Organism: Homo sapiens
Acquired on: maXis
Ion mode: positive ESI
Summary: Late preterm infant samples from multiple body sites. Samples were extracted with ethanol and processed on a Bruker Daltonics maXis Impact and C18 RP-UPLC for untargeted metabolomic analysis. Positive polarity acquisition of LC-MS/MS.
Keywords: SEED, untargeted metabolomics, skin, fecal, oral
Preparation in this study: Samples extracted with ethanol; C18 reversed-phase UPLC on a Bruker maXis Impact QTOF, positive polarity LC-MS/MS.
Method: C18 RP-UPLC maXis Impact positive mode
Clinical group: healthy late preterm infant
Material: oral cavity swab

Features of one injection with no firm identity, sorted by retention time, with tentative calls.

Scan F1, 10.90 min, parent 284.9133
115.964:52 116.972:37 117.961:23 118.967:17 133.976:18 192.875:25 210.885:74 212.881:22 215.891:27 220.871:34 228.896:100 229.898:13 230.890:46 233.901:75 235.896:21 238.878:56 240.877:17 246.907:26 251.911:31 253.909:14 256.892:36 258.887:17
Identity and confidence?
Likely inorganic or metal-containing ion. Estimated probability 0.80.

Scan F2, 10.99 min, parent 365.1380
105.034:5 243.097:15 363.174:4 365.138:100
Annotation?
Ion formula C20H22NaO5+; adduct and structure open. A better scan would help confirm this. Estimated probability 0.91.
Assigned peaks: m/z 105.034 C7H5O+; m/z 243.097 C13H16NaO3+; m/z 365.138 precursor

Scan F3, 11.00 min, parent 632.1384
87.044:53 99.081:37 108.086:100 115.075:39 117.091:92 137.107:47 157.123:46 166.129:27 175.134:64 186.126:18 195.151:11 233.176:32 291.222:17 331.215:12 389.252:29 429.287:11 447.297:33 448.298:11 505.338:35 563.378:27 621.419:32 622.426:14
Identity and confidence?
Low-mass fragments fit 87.044 C4H7O2+.

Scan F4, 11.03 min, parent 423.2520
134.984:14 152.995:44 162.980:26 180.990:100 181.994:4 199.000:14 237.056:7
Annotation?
[M+H]+ of C20H39O7P; best candidate, uncertain: dibutyl 2-dibutoxyphosphorylbutanedioate, CCCCOC(=O)CC(C(=O)OCCCC)P(=O)(OCCCC)OCCCC. A better scan would help confirm this. Estimated probability 0.57.
Assigned peaks: m/z 134.984 C3H4O4P+; m/z 152.995 C3H6O5P+; m/z 162.980 C4H4O5P+; m/z 180.990 C4H6O6P+; m/z 199.000 C4H8O7P+
Ranked candidates for C20H39O7P [M+H]+: dibutyl 2-dibutoxyphosphorylbutanedioate, CCCCOC(=O)CC(C(=O)OCCCC)P(=O)(OCCCC)OCCCC (57%); other (43%)

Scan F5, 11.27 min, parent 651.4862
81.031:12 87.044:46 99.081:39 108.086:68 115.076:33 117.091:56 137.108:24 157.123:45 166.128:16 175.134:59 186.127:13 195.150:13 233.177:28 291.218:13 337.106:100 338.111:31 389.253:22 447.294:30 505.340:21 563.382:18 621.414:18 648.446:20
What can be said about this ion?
Low-mass fragments fit 87.044 C4H7O2+.

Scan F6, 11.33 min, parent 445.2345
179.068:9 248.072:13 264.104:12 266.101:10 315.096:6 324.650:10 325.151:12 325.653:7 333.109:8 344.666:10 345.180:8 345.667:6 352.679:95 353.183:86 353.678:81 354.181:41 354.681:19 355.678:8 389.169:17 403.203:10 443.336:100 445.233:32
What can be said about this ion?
Ion formula probably C20H39NaO7P+. A better scan would help confirm this. Much of the strong signal is not assigned to this ion.

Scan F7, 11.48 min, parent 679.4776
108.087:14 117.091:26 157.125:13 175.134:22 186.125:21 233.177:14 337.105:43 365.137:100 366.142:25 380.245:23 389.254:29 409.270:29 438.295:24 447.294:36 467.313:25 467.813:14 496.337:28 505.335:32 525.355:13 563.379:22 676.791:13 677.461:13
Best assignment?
Low-mass fragments fit 157.125 C9H17O2+.

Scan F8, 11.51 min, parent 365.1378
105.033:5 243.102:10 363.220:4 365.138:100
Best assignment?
[M+Na]+ of C20H22O5; a weak lead is Di(propylene glycol) dibenzoate, CC(COCC(C)OC(=O)c1ccccc1)OC(=O)c1ccccc1 or something close to it. Estimated probability 0.70.
Ranked candidates for C20H22O5 [M+Na]+: Di(propylene glycol) dibenzoate, CC(COCC(C)OC(=O)c1ccccc1)OC(=O)c1ccccc1 (23%); [2-(benzoyloxymethyl)-2-(hydroxymethyl)butyl] benzoate, CCC(CO)(COC(=O)c1ccccc1)COC(=O)c1ccccc1 (11%); 3-(3-benzoyloxypropoxy)propyl benzoate, O=C(OCCCOCCCOC(=O)c1ccccc1)c1ccccc1 (7%); 1-(1-benzoyloxypropoxy)propyl benzoate, CCC(OC(=O)c1ccccc1)OC(CC)OC(=O)c1ccccc1 (5%); 2-(2-benzoyloxypropoxy)propyl benzoate, CC(COC(=O)c1ccccc1)OCC(C)OC(=O)c1ccccc1 (4%); other (50%)

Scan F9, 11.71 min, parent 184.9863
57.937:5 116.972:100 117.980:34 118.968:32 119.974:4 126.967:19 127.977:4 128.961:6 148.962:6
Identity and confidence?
Likely inorganic or metal-containing ion. Estimated probability 0.80.

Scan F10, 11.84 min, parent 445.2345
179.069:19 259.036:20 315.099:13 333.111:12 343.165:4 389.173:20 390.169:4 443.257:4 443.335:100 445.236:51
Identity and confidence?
Ion formula probably C20H39NaO7P+.

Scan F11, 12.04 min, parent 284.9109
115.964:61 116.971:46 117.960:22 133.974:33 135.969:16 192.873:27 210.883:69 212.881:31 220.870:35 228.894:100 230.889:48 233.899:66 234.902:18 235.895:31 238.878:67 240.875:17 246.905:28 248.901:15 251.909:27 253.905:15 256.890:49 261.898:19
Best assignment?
Likely inorganic or metal-containing ion. Estimated probability 0.80.

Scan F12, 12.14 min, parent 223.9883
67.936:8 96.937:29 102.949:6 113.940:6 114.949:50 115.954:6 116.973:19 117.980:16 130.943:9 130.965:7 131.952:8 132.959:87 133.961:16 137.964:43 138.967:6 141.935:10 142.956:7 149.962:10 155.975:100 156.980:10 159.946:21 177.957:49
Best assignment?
Likely inorganic or metal-containing ion. Estimated probability 0.80.

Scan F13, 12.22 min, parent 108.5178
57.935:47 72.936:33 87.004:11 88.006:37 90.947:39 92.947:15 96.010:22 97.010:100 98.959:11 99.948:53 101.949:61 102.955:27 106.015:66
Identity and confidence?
Likely inorganic or metal-containing ion. A better scan would help confirm this. Estimated probability 0.78.

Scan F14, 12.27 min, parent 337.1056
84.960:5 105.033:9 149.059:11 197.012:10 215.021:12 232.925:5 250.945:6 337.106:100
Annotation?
Ion formula probably C18H18NaO5+.

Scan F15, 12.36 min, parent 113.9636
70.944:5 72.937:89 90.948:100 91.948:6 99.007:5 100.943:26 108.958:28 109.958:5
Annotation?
Likely inorganic or metal-containing ion. Estimated probability 0.80.

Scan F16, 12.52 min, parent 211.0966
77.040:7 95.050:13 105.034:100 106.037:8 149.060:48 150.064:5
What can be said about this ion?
[M+H]+ of C11H14O4, probably 2-(2-Hydroxyethoxy)ethyl benzoate, O=C(OCCOCCO)c1ccccc1. Class: Benzene and substituted derivatives. Estimated probability 0.75.
Assigned peaks: m/z 77.040 C6H5+ phenyl; m/z 95.050 C6H7O+; m/z 105.034 C7H5O+ benzoyl; m/z 149.060 C9H9O2+ (C2H6O2 lost)
Ranked candidates for C11H14O4 [M+H]+: 2-(2-Hydroxyethoxy)ethyl benzoate, O=C(OCCOCCO)c1ccccc1 (75%); other (25%)
